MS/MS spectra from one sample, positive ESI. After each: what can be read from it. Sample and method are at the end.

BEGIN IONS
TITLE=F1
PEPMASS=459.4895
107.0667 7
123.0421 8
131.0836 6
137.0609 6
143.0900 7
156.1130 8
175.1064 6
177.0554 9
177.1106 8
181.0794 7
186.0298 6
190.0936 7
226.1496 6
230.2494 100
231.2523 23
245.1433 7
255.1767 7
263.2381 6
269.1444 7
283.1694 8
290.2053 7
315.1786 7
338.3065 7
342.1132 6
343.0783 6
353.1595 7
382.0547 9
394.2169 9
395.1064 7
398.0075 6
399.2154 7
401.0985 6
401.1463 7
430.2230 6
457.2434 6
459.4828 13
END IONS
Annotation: Ion formula probably C28H63N2O2+. This scan alone may not settle the call. Estimated probability 0.66. RT 303 s.
Assigned peaks: 459.4828 C28H63N2O2+ precursor; 230.2494 C14H32NO+

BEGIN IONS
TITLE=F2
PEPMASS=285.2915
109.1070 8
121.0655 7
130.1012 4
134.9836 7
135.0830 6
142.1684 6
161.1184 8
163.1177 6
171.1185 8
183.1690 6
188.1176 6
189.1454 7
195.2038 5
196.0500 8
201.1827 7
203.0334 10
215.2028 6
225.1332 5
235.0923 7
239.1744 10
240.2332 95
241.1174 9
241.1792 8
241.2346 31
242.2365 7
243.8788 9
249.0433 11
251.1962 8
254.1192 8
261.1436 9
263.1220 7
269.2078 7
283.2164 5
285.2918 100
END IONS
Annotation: Ion C17H37N2O+, likely [M+H]+ of C17H36N2O; structure open. This scan alone may not settle the call. Estimated probability 0.74. RT 283 s.
Assigned peaks: 285.2918 C17H37N2O+ precursor; 240.2332 C15H30NO+ (C2H7N lost)

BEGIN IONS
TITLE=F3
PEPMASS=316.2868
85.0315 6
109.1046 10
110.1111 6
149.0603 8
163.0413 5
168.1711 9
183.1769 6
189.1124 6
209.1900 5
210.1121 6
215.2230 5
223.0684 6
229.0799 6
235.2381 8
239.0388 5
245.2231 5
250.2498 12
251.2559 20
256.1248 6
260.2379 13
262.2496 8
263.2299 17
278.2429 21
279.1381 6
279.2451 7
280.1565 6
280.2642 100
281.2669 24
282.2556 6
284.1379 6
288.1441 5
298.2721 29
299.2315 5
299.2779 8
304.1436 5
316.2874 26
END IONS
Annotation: Ion formula probably C18H38NO3+. Estimated probability 0.78. RT 290 s.
Assigned peaks: 316.2874 C18H38NO3+ precursor; 298.2721 C18H36NO2+ (H2O lost); 280.2642 C18H34NO+ (2 H2O lost); 262.2496 C18H32N+ (3 H2O lost); 250.2498 C17H32N+ (CH6O3 lost)

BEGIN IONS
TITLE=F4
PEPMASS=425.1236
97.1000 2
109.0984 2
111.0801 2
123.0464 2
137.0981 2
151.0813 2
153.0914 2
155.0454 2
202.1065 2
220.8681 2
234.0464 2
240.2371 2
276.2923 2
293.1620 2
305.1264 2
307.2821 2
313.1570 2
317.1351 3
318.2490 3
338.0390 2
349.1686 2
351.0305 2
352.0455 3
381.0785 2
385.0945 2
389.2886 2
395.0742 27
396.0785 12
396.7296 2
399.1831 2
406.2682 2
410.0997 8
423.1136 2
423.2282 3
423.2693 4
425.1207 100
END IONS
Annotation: Ion formula probably C21H22NaO8+. Estimated probability 0.79. RT 287 s.
Assigned peaks: 425.1207 C21H22NaO8+ precursor; 395.0742 C19H16NaO8+ (C2H6 lost); 155.0454 C9H8NaO+; 153.0914 C9H13O2+; 111.0801 C7H11O+; 97.1000 C7H13+

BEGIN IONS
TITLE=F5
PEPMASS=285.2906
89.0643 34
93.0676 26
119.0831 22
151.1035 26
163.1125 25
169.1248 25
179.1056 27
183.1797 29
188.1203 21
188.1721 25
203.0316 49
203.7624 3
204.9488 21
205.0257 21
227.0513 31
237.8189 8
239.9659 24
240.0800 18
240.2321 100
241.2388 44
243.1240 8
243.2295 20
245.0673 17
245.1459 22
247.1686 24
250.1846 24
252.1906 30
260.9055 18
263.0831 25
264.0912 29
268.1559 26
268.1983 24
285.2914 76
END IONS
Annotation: Ion formula probably C17H37N2O+. This scan alone may not settle the call. Some main peaks are unassigned, so the spectrum may be mixed. RT 285 s.

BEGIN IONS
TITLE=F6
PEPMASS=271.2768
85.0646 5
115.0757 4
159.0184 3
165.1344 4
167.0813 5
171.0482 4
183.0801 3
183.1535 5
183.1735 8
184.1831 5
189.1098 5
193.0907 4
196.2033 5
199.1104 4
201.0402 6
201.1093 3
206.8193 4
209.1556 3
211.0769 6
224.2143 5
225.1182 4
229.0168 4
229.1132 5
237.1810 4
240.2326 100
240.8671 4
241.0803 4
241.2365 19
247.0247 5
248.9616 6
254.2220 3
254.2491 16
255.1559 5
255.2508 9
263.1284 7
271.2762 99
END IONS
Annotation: Tentatively putrescine-C12:0, CCCCCCCCCCCC(=O)NCCCCN or a related isomer (C16H34N2O, [M+H]+). Estimated probability 0.57. RT 279 s.
Assigned peaks: 271.2762 C16H35N2O+ precursor; 254.2491 C16H32NO+ (NH3 lost); 240.2326 C15H30NO+ (CH5N lost); 183.1735 C12H23O+ (C4H12N2 lost); 85.0646 C5H9O+ (C11H26N2 lost)

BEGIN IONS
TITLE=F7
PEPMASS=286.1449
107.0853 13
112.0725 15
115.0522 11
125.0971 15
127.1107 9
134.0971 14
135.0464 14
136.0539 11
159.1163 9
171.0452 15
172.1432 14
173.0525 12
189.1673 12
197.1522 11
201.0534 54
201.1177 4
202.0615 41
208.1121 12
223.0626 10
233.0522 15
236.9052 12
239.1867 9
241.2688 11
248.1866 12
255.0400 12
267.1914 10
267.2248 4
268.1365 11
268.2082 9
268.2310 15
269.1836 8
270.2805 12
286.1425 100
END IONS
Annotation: [M+H]+ of C17H19NO3; best candidate, uncertain: Piperine, O=C(C=CC=Cc1ccc2c(c1)OCO2)N1CCCCC1. RT 304 s.

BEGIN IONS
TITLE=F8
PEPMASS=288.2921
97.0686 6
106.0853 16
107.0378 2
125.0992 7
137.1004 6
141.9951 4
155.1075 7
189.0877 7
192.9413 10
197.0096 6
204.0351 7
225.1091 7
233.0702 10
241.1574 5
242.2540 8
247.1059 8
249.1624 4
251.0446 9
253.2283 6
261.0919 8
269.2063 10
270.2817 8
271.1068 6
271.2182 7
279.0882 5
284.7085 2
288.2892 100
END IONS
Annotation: Ion formula probably C17H38NO2+. RT 286 s.

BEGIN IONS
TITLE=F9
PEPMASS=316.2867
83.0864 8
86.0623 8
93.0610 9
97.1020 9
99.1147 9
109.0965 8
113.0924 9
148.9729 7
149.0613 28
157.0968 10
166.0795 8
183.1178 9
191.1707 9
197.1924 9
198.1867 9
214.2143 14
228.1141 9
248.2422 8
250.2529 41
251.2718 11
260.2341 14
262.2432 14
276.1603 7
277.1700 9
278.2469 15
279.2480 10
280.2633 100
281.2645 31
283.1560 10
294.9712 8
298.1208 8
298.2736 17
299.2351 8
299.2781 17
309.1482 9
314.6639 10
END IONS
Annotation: Ion formula probably C18H38NO3+. Estimated probability 0.85. RT 291 s.
Assigned peaks: 298.2736 C18H36NO2+ (H2O lost); 280.2633 C18H34NO+ (2 H2O lost); 250.2529 C17H32N+ (CH6O3 lost); 214.2143 C13H28NO+ (C5H10O2 lost); 198.1867 C12H24NO+ (C6H14O2 lost); 97.1020 C7H13+; 83.0864 C6H11+

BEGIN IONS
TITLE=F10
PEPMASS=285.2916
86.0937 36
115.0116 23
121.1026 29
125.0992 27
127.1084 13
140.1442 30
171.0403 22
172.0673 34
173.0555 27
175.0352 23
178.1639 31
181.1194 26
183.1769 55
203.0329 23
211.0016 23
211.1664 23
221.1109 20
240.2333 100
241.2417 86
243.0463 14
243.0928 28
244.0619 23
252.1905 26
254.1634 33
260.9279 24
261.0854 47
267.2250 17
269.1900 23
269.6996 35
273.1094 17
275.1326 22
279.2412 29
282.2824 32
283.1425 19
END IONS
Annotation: Ion formula probably C17H37N2O+. This scan alone may not settle the call. Some main peaks are unassigned, so the spectrum may be mixed. RT 286 s.

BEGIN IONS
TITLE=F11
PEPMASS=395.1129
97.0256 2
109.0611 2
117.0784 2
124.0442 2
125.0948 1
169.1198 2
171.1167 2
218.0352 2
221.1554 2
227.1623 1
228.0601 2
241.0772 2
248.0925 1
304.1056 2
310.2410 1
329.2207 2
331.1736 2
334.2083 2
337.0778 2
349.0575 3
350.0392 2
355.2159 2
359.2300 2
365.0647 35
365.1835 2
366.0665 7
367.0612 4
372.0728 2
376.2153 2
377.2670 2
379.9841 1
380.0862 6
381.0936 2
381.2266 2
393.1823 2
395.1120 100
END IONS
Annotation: Ion formula probably C20H20NaO7+. Estimated probability 0.60. RT 304 s.
Assigned peaks: 395.1120 C20H20NaO7+ precursor; 381.0936 C19H18NaO7+ (CH2 lost); 365.0647 C18H14NaO7+ (C2H6 lost); 171.1167 C13H15+; 109.0611 C5H10NaO+; 97.0256 C3H6NaO2+

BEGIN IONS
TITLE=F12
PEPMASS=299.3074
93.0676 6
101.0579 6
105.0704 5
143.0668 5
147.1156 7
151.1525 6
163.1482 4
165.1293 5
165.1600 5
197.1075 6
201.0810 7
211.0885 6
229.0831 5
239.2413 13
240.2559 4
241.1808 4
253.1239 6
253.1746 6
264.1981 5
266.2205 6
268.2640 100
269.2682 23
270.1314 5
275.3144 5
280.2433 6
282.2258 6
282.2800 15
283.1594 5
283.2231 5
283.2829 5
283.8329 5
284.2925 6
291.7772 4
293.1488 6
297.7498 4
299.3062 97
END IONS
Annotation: Ion C18H39N2O+, likely [M+H]+ of C18H38N2O; structure open. Estimated probability 0.73. RT 314 s.
Assigned peaks: 299.3062 C18H39N2O+ precursor; 282.2800 C18H36NO+ (NH3 lost); 268.2640 C17H34NO+ (CH5N lost); 163.1482 C12H19+ (C6H20N2O lost); 147.1156 C11H15+ (C7H24N2O lost); 105.0704 C8H9+ (C10H30N2O lost)

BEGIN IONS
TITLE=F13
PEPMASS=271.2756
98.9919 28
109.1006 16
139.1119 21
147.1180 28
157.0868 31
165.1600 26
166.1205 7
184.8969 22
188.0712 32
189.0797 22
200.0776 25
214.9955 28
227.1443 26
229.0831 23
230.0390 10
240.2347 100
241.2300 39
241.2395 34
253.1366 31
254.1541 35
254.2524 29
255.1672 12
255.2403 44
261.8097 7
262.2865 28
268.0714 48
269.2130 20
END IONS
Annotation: Ion formula probably C16H35N2O+. This scan alone may not settle the call. RT 282 s.

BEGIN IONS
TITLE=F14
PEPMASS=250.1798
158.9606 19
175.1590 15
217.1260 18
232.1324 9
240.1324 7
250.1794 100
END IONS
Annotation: Ion formula probably C15H24NO2+. This scan alone may not settle the call. RT 273 s.

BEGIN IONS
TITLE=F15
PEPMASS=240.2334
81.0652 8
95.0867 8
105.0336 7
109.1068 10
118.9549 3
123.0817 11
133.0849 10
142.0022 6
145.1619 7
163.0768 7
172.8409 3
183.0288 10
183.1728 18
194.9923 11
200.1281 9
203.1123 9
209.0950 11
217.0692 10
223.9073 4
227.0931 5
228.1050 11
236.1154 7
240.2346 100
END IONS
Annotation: Ion formula probably C15H30NO+. May be an in-source fragment. RT 280 s.

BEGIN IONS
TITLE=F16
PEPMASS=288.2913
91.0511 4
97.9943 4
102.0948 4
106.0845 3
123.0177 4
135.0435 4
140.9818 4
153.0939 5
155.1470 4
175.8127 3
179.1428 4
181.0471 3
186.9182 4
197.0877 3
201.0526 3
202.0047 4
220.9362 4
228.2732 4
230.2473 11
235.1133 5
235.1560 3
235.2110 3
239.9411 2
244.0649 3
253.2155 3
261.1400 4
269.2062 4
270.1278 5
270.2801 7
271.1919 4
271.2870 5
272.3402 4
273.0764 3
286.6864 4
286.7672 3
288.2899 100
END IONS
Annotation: Ion formula probably C17H38NO2+. RT 301 s.

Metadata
Organism or sample type: Homo sapiens
Acquired on: maXis
Time: 4 months after first collection (Time2)
Method: maXis Impact, ESI positive
Material: phone surface swab
Extract: ethanol-water (1:1)
Project: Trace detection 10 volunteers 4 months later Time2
